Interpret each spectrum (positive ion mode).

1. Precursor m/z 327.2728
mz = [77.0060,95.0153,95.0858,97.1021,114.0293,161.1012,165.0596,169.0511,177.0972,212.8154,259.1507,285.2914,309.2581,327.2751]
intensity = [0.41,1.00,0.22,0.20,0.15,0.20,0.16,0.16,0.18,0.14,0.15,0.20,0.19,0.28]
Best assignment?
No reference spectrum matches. Formula: undetermined. Small ions: 97.1021 C7H13+, 95.0858 C7H11+. RT = 325 s

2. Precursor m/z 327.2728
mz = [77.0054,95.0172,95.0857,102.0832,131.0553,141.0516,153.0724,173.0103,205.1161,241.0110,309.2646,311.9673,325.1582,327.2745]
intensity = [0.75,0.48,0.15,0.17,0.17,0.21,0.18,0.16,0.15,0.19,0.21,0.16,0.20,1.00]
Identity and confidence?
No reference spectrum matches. Formula: undetermined. Small ions: 95.0857 C7H11+. RT = 326 s

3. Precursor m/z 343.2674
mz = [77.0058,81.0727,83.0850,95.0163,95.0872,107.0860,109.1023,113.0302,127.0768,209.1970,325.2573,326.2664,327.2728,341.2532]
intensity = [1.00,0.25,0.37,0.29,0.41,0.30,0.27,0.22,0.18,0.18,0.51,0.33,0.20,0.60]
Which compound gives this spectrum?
Tentative composition C20H39O2S+. This scan alone may not settle the call. RT = 326 s

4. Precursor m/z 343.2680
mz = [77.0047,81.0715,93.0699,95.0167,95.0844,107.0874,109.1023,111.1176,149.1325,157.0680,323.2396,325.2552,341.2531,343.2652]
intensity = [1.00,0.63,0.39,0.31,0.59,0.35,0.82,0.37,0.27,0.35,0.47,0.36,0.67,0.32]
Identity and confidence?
Tentative composition C20H39O2S+. This scan alone may not settle the call. RT = 327 s

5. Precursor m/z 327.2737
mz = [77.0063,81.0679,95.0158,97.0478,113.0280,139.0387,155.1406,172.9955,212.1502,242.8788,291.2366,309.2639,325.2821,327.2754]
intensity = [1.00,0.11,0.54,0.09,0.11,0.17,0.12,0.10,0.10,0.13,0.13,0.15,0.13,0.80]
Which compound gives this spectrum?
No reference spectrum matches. Formula: undetermined. Neutral losses: H2O to 309.2639. RT = 327 s

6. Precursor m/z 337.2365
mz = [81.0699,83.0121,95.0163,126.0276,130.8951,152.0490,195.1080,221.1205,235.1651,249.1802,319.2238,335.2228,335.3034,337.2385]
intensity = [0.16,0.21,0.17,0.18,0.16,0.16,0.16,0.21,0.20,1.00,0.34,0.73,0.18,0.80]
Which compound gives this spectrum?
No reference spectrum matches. Formula: undetermined. Small ions: 83.0121 C4H3O2+, 81.0699 C6H9+. RT = 328 s

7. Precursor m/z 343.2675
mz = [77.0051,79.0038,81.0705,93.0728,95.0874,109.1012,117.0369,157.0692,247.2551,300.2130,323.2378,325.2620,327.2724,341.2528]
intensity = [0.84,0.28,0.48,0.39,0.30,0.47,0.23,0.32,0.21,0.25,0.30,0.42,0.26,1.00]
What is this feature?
Tentative composition C20H39O2S+. RT = 328 s

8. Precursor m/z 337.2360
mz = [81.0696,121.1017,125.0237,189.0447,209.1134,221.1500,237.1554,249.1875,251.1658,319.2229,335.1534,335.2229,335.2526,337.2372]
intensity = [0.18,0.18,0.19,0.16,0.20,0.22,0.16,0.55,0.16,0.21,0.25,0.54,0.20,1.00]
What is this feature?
Tentative composition C18H34NaO4+. The call may need more than this one scan. Some main peaks are unassigned, so the spectrum may be mixed. RT = 328 s

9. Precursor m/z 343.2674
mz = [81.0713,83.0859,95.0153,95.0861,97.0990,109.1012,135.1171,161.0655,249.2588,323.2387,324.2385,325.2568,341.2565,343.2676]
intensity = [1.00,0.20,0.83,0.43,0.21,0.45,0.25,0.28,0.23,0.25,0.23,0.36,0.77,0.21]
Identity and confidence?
Tentative composition C20H39O2S+. This scan alone may not settle the call. RT = 329 s

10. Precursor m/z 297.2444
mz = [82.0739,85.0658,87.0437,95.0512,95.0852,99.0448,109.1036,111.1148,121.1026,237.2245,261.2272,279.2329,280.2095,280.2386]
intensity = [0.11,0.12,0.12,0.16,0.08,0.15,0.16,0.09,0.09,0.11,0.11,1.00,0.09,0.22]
ann = ["","C5H9O+","C4H7O2+","","C7H11+","C5H7O2+ loss of C13H26O","","","","","","C18H31O2+ loss of H2O","",""]
Which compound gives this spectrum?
Tentative composition C18H33O3+. Estimated probability 0.83. RT = 331 s

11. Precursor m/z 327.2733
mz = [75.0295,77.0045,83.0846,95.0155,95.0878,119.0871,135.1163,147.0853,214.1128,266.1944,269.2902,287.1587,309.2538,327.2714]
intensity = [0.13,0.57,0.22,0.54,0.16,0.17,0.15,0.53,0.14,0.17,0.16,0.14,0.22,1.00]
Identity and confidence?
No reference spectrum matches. Formula: undetermined. RT = 332 s

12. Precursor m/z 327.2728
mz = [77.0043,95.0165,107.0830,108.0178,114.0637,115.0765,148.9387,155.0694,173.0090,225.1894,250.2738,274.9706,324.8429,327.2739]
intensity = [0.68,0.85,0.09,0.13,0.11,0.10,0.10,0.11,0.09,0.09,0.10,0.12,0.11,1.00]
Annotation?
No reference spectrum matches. Formula: undetermined. Small ions: 115.0765 C6H11O2+. RT = 333 s

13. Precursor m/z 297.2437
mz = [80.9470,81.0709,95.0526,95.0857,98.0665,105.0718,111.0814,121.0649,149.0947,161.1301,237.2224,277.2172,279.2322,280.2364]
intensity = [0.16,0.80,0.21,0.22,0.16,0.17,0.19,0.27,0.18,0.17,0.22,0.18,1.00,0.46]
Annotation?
The ion is C18H33O3+. RT = 334 s

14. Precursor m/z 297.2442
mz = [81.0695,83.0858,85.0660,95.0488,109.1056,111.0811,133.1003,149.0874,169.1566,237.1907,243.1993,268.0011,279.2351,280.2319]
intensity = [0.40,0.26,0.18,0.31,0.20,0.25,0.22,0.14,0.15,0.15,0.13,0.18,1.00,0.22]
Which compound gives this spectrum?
The ion is C18H33O3+. RT = 335 s

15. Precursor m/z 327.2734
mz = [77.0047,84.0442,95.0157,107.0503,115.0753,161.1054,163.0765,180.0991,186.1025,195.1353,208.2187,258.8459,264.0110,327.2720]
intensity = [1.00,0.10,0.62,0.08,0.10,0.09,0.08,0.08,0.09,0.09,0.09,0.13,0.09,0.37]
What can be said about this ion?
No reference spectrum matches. Formula: undetermined. Small ions: 107.0503 C7H7O+, 84.0442 C4H6NO+. RT = 337 s

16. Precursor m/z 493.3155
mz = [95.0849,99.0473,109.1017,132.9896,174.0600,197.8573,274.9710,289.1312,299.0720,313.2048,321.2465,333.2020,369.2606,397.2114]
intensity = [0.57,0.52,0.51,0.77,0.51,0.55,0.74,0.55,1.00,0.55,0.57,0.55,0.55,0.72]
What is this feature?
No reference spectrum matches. Formula: undetermined. Small ions: 109.1017 C8H13+, 95.0849 C7H11+. RT = 337 s

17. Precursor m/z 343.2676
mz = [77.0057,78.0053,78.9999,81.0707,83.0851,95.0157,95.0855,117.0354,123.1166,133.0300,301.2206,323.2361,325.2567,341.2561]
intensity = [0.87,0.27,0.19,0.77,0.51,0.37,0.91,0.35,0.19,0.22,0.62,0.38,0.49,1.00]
ann = ["C2H5OS+","","","C6H9+","C6H11+","C2H7O2S+","C7H11+","","C9H15+","","C17H33O2S+ loss of C3H6","","C20H37OS+ loss of H2O",""]
Identity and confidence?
Ion C20H39O2S+, likely [M+H]+ of C20H38O2S; structure open. This scan alone may not settle the call. Estimated probability 0.73. RT = 338 s

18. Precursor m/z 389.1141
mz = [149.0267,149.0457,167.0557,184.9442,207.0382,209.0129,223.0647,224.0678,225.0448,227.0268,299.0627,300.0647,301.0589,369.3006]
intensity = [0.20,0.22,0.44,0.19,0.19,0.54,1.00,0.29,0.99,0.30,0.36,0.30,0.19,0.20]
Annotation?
Tentative composition C22H17N2O5+. Some main peaks are unassigned, so the spectrum may be mixed. RT = 338 s

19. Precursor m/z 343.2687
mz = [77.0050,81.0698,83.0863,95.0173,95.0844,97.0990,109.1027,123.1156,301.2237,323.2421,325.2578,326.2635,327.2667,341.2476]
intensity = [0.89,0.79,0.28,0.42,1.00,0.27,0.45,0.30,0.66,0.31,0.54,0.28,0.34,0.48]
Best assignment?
Tentative composition C20H39O2S+. This scan alone may not settle the call. RT = 339 s

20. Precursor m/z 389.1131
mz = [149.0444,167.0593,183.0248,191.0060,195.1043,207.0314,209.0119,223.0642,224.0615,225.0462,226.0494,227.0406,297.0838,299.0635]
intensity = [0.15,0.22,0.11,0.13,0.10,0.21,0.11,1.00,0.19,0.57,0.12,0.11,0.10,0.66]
ann = ["","","","","C14H13N+•","","","","","C13H6FN2O+ loss of C7H10F2O2","","C10H7F2NO3+•","",""]
What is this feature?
Tentative composition C20H16F3N2O3+. This scan alone may not settle the call. Estimated probability 0.81. RT = 339 s

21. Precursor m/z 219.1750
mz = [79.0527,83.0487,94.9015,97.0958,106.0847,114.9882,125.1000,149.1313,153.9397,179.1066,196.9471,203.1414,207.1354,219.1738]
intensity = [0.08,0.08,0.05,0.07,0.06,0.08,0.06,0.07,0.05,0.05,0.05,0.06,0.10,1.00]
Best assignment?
Tentative composition C15H23O+. This scan alone may not settle the call. RT = 339 s

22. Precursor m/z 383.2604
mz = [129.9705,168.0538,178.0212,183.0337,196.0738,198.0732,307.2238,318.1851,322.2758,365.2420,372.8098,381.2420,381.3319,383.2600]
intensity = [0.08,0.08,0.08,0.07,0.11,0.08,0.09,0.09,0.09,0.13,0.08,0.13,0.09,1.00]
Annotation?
Tentative composition C25H35O3+. This scan alone may not settle the call. RT = 340 s

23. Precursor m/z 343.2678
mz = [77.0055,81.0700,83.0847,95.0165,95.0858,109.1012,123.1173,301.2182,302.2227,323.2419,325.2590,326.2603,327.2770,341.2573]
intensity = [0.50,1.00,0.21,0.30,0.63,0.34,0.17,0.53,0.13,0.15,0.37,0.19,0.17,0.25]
ann = ["C2H5OS+","C6H9+","","C2H7O2S+","C7H11+","C8H13+","C9H15+","","","","","","",""]
Annotation?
Tentative composition C20H39O2S+. Estimated probability 0.59. RT = 341 s

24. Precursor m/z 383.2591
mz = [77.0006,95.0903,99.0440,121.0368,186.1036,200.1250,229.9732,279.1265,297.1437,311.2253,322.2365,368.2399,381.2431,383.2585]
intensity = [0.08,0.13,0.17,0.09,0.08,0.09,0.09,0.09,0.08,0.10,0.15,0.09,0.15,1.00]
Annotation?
Tentative composition C25H35O3+. RT = 342 s

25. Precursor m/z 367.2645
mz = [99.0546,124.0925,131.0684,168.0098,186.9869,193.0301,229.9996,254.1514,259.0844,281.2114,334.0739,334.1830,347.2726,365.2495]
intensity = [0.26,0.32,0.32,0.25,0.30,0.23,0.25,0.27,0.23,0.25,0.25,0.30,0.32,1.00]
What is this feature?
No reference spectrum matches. Formula: undetermined. RT = 346 s

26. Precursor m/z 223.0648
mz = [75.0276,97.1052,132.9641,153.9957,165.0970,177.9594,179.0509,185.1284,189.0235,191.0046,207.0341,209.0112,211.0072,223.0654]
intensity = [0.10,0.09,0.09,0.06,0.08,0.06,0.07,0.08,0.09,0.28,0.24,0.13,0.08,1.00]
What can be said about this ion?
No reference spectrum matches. Formula: undetermined. RT = 352 s

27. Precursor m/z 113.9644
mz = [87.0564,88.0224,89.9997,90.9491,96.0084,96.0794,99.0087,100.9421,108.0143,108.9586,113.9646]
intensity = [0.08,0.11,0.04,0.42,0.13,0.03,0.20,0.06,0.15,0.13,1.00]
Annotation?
Reads as inorganic or metal-containing ion. Estimated probability 0.80. RT = 355 s

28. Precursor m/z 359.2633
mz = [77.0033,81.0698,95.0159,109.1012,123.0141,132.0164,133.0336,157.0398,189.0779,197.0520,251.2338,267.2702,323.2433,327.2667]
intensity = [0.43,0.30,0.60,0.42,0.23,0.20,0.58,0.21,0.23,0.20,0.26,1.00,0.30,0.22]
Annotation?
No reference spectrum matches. Formula: undetermined. Neutral losses: 2 H2O to 323.2433. Small ions: 109.1012 C8H13+, 81.0698 C6H9+. RT = 357 s

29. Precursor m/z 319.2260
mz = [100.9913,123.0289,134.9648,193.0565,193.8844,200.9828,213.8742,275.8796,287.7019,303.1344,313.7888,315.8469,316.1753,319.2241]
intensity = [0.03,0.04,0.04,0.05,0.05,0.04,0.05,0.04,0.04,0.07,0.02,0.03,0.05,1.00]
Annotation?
Tentative composition C18H32NaO3+. This ion alone may not settle the call. RT = 357 s

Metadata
MS platform: maXis
Study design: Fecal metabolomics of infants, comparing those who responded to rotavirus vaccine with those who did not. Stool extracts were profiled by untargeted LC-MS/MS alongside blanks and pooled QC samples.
Run details: run type: blank
Dataset: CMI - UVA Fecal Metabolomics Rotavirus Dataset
Keywords: CMI, GNPS, Fecal, Metabolomics
